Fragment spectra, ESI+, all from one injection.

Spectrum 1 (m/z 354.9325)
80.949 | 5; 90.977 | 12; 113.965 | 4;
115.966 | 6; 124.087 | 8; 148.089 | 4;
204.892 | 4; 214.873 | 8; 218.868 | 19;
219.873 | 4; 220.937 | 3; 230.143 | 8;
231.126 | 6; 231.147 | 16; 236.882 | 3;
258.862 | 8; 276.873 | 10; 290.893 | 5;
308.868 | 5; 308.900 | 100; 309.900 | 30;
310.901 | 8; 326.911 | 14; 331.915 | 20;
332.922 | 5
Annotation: Reads as inorganic or metal-containing ion. Confidence 0.80. Observed at 7.8 min.

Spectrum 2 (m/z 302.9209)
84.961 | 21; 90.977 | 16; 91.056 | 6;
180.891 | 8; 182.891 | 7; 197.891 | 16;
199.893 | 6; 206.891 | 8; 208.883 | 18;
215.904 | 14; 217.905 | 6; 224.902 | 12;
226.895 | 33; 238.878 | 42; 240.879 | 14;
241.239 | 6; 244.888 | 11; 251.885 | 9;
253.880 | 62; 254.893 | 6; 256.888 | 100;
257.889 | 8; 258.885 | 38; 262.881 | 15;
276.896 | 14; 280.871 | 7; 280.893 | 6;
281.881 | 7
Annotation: Reads as inorganic or metal-containing ion. Confidence 0.80. Observed at 7.9 min.

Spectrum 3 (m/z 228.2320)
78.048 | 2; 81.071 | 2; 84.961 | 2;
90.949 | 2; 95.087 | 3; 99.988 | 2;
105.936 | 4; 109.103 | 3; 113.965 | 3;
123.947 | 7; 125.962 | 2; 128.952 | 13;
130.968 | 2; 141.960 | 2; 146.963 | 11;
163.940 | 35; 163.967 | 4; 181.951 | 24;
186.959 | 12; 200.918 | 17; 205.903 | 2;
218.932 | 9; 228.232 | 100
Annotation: Reads as inorganic or metal-containing ion. Confidence 0.80. Observed at 8.2 min.

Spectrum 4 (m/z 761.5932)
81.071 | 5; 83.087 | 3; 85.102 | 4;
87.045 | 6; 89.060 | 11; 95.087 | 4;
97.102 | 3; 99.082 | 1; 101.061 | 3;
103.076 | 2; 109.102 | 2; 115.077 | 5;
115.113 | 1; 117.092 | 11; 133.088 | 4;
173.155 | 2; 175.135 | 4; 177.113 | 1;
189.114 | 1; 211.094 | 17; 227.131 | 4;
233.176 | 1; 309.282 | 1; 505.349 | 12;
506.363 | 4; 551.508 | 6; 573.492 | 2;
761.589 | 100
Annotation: Best ion formula, uncertain: C44H82NaO8+. Observed at 7.3 min.
Peaks:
  761.589 precursor
  505.349 C28H50NaO6+
  211.094 C9H16NaO4+
  109.102 C8H13+
  103.076 C5H11O2+
  97.102 C7H13+
  87.045 C4H7O2+
  83.087 C6H11+

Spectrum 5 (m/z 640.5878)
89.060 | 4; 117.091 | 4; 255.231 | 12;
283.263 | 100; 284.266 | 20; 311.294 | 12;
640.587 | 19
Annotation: Best ion formula, uncertain: C39H78NO5+. Observed at 7.6 min.
Peaks:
  640.587 precursor
  311.294 C20H39O2+
  283.263 C18H35O2+
  255.231 C16H31O2+
  117.091 C6H13O2+

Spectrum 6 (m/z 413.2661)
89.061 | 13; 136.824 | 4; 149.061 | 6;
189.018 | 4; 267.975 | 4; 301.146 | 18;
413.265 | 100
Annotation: Composition C24H38NaO4+; not identified further. Observed at 8.6 min.

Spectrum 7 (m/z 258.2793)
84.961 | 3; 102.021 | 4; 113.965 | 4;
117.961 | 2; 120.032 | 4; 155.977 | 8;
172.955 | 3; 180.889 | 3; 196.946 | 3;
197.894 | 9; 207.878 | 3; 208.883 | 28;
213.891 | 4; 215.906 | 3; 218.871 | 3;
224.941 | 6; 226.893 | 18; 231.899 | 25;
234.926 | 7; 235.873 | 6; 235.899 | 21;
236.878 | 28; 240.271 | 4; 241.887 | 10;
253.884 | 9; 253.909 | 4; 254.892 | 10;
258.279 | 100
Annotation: Reads as inorganic or metal-containing ion. This scan alone may not settle the call. Confidence 0.78. Observed at 7.8 min.

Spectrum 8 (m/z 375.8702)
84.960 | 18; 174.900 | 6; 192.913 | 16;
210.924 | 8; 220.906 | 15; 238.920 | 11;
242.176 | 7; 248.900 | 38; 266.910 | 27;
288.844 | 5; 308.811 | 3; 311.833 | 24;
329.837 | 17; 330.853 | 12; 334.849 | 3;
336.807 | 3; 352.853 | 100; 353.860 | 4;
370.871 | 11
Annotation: Reads as inorganic or metal-containing ion. Confidence 0.80. Observed at 7.9 min.

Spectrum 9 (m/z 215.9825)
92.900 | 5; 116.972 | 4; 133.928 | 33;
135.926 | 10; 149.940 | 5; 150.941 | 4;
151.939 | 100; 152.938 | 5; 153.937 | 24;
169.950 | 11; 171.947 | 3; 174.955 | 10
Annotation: Reads as inorganic or metal-containing ion. Confidence 0.80. Observed at 7.8 min.

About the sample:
Source given for the study: environmental samples
MS platform: Q Exactive
Setting: roommates apartment
Material: surface swab
Extract: 50% ethanol swab
Dataset: MS Human Habitat Group 4
